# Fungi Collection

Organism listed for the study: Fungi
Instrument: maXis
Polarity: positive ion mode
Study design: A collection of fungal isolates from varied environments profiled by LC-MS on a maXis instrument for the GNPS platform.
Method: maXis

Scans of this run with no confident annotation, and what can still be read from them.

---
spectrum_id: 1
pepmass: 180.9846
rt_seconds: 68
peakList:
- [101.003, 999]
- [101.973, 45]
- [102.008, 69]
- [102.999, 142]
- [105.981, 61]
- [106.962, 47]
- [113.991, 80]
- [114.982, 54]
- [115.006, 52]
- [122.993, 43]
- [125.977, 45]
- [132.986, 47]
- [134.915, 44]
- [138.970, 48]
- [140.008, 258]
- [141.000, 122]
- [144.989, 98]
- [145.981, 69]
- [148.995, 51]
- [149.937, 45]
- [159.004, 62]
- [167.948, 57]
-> Tentative composition C2H5N4O2S2+.
Possible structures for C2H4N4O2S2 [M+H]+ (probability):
- 5-amino-1,3,4-thiadiazole-2-sulfonamide, Nc1nnc(S(N)(=O)=O)s1: 0.47
- something else: 0.53

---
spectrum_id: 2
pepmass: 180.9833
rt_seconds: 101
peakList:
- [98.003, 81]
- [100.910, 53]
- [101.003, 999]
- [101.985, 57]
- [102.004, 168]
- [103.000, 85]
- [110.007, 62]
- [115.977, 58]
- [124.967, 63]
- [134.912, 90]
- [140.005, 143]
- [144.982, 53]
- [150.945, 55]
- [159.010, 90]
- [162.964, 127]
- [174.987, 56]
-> [M+H]+ of C2H4N4O2S2; best candidate, uncertain: 5-amino-1,3,4-thiadiazole-2-sulfonamide, Nc1nnc(S(N)(=O)=O)s1.
Possible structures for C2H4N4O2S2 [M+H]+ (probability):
- 5-amino-1,3,4-thiadiazole-2-sulfonamide, Nc1nnc(S(N)(=O)=O)s1: 0.52
- something else: 0.48

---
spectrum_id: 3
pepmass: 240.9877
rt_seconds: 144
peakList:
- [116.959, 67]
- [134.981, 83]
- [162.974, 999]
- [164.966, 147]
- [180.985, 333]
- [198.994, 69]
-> Reads as inorganic or metal-containing ion.

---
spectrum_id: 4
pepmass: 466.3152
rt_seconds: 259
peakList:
- [119.084, 111, "C9H11+"]
- [121.097, 117]
- [145.105, 92]
- [158.083, 106]
- [159.114, 118]
- [185.129, 91]
- [199.148, 236, "C15H19+"]
- [209.134, 209, "C16H17+"]
- [211.148, 135, "C16H19+"]
- [213.159, 232]
- [227.146, 229]
- [227.182, 92]
- [295.223, 95]
- [319.222, 267]
- [337.251, 294, "C24H33O+ (loss of C2H11NO5)"]
- [338.264, 112]
- [412.279, 999]
- [413.288, 458, "C23H41O6+ (loss of C3H3N)"]
- [414.292, 136]
- [430.291, 599, "C26H40NO4+ (loss of 2 H2O)"]
- [431.299, 196]
- [448.297, 187]
-> [M+H]+ of C26H43NO6; probably glycocholic acid, CC(CCC(=O)NCC(=O)O)C1CCC2C3C(O)CC4CC(O)CCC4(C)C3CC(O)C12C or a near isomer.
Possible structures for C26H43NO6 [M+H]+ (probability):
- glycocholic acid, CC(CCC(=O)NCC(=O)O)C1CCC2C3C(O)CC4CC(O)CCC4(C)C3CC(O)C12C: 0.42
- something else: 0.58

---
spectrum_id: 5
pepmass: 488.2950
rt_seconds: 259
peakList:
- [177.078, 53]
- [227.185, 62]
- [319.246, 89, "C17H35O5+ (loss of C9H8NNaO)"]
- [337.238, 67]
- [349.172, 36]
- [381.203, 63]
- [395.255, 37]
- [413.219, 444]
- [413.267, 126, "C24H38NaO4+ (loss of C2H5NO2)"]
- [414.229, 78, "C22H33NNaO5+ (loss of C4H10O)"]
- [414.268, 39]
- [430.294, 38]
- [442.251, 58]
- [470.288, 126, "C26H41NNaO5+ (loss of H2O)"]
- [485.277, 41]
- [485.775, 88]
- [486.263, 69]
- [488.297, 999, "C26H43NNaO6+ (precursor)"]
-> Likely glycocholic acid, CC(CCC(=O)NCC(=O)O)C1CCC2C3C(O)CC4CC(O)CCC4(C)C3CC(O)C12C (C26H43NO6, [M+Na]+). Likely class: Steroids and steroid derivatives. This ion alone may not settle the call.

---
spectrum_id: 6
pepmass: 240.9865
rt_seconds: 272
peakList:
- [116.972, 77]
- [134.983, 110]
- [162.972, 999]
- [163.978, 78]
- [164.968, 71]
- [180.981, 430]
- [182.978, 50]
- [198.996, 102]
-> Reads as inorganic or metal-containing ion.

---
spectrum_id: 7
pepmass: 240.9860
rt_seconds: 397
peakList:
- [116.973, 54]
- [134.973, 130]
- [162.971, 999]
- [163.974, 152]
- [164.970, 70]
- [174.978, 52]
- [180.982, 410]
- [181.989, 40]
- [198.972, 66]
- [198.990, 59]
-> Reads as inorganic or metal-containing ion.

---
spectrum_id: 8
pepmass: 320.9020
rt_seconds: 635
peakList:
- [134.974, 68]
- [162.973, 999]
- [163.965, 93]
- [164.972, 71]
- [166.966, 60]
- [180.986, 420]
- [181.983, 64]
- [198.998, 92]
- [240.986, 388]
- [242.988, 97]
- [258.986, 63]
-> Reads as inorganic or metal-containing ion.

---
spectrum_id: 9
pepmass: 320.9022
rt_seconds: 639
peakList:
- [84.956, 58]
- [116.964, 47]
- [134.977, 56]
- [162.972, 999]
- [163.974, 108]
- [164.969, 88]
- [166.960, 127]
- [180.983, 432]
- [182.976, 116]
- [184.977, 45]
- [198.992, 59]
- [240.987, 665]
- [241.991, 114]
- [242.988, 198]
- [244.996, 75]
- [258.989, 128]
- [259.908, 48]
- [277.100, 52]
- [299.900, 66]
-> Reads as inorganic or metal-containing ion.

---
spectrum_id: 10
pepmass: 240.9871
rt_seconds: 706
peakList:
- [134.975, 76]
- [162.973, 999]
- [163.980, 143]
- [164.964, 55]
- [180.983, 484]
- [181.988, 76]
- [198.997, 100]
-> Reads as inorganic or metal-containing ion.
